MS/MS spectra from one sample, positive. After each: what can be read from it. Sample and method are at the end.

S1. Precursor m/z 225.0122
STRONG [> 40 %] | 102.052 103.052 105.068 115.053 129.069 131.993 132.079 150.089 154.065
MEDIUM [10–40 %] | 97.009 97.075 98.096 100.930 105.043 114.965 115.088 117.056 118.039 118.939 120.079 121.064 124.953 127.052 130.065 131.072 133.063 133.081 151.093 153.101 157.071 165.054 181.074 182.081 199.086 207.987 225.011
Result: Formula: undetermined. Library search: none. RT 226 s.

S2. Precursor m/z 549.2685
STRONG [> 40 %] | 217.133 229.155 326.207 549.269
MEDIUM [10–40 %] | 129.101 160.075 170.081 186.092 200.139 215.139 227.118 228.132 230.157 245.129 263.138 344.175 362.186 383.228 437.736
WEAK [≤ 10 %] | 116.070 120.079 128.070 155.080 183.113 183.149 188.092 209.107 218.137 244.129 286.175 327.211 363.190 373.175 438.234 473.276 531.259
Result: Small ions: 116.070 C5H10NO2+. Formula candidates: C33H38N2NaO4+, score 0.47. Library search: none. RT 315 s.

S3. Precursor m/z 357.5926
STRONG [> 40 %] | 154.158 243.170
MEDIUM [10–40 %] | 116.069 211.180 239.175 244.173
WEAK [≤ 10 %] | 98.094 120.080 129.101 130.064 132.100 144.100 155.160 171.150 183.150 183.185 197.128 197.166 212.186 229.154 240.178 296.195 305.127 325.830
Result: Small ions: 154.158 C10H20N+, 116.069 C5H10NO2+. Formula: undetermined. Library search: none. RT 335 s.

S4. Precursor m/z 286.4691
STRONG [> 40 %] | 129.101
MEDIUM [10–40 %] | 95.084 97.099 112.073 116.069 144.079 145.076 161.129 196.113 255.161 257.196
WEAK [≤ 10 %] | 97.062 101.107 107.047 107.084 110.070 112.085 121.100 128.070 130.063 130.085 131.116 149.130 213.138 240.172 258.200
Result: Formula: undetermined. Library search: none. RT 352 s.

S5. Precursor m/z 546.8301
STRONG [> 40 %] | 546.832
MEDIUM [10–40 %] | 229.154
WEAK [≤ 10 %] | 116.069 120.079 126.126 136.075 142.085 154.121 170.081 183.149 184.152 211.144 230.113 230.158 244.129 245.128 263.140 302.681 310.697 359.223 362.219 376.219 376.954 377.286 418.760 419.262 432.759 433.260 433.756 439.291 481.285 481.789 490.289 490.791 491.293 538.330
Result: Small ions: 126.126 C8H16N+, 116.069 C5H10NO2+. Formula: undetermined. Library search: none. RT 363 s.

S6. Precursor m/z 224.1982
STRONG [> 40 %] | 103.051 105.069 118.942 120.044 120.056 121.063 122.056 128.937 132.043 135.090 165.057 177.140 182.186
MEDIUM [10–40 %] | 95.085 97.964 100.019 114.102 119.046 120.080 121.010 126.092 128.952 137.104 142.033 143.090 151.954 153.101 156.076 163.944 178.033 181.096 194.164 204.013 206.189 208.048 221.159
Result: Mass differences fit C2H2O to 182.186. Formula: undetermined. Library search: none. RT 379 s.

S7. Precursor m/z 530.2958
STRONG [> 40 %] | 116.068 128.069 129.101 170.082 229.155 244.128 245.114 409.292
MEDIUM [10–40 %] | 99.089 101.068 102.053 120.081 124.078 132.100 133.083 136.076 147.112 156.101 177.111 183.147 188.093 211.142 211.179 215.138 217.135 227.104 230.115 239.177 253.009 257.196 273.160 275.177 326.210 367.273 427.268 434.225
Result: Tentative composition C27H40N5O6+. The call may need more than this one scan. RT 413 s.
Peak formulas, by exact mass: 99.089 C5H11N2+; 102.053 C4H8NO2+; 116.068 C5H10NO2+; 120.081 C8H10N+; 128.069 C6H10NO2+; 129.101 C6H13N2O+; 132.100 C6H14NO2+; 136.076 C8H10NO+; 147.112 C6H15N2O2+; 156.101 C8H14NO2+; 183.147 C10H19N2O+; 211.142 C11H19N2O2+; 211.179 C12H23N2O+; 215.138 C10H19N2O3+; 227.104 C15H15O2+; 230.115 C14H16NO2+; 239.177 C18H23+; 245.114 C15H17O3+; 275.177 C21H23+; 326.210 C21H28NO2+; 367.273 C24H35N2O+; 409.292 C25H37N4O+; 427.268 C24H35N4O3+; 434.225 C22H32N3O6+ (loss of C5H8N2)

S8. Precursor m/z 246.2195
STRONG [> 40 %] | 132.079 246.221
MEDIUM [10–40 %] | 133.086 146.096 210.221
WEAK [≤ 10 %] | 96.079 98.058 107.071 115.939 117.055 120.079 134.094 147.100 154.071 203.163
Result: Tentative composition C17H28N+. RT 481 s.
Peak formulas, by exact mass: 96.079 C6H10N+; 120.079 C8H10N+; 132.079 C9H10N+; 134.094 C9H12N+; 146.096 C10H12N+; 246.221 C17H28N+ precursor
Chance of each structure for C17H27N [M+H]+: 5aTHQ-8i, CC(C)CCCCCc1cccc2c1CCCN2 0.07; 5aTHQ-8n, CCCCCCCCc1cccc2c1CCCN2 0.05; 2-methyl-6-[(E)-undec-1-enyl]pyridine, CCCCCCCCCC=Cc1cccc(C)n1 0.04; other 0.84

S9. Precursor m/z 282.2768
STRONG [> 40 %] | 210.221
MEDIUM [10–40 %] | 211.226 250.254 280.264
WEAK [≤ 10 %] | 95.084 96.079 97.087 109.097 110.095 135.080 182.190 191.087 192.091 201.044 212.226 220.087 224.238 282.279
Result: C18H36NO+; most likely C18H35NO as [M+H]+. No structure assigned. RT 551 s.
Peak formulas, by exact mass: 96.079 C6H10N+; 110.095 C7H12N+; 210.221 C14H28N+ (loss of C4H8O); 224.238 C15H30N+ (loss of C3H6O); 282.279 C18H36NO+ precursor

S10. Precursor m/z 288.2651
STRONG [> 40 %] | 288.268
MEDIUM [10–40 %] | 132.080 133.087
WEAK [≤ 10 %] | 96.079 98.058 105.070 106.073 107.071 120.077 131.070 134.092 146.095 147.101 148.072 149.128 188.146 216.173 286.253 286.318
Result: Formula candidates: C20H34N+, score 0.37. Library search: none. RT 607 s.

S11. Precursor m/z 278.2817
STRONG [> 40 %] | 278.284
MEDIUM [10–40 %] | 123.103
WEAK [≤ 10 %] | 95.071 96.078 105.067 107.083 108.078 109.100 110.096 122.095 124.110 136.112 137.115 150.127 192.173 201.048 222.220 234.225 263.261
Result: Tentative composition C19H36N+. RT 616 s.
Peak formulas, by exact mass: 107.083 C8H11+; 108.078 C7H10N+; 109.100 C8H13+; 110.096 C7H12N+; 122.095 C8H12N+; 124.110 C8H14N+; 136.112 C9H14N+; 150.127 C10H16N+; 192.173 C13H22N+ (loss of C6H14); 222.220 C15H28N+ (loss of C4H8); 278.284 C19H36N+ precursor

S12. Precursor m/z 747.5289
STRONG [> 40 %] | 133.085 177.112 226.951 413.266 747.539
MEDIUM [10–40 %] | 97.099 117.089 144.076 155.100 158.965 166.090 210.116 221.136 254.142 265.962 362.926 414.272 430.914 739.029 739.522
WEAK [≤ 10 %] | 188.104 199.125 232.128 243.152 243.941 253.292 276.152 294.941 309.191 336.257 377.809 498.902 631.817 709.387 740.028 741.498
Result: Small ions: 97.099 C7H13+. Formula: undetermined. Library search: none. RT 854 s.

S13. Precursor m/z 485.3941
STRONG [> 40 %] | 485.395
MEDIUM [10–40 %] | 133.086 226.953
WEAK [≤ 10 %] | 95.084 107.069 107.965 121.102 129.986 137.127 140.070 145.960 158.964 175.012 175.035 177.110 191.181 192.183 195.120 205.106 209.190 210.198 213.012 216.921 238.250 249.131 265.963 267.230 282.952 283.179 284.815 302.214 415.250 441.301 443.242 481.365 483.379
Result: Small ions: 121.102 C9H13+, 107.069 C4H11O3+. Formula: undetermined. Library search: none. RT 899 s.

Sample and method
Organism or sample type: Xenorhabdus
Mass spectrometer: impact
Preparation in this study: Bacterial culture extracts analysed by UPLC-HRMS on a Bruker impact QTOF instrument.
Project: Xenorhabdus Photorhabdus GoetheUni
Keywords: Xenorhabdus, Photorhabus
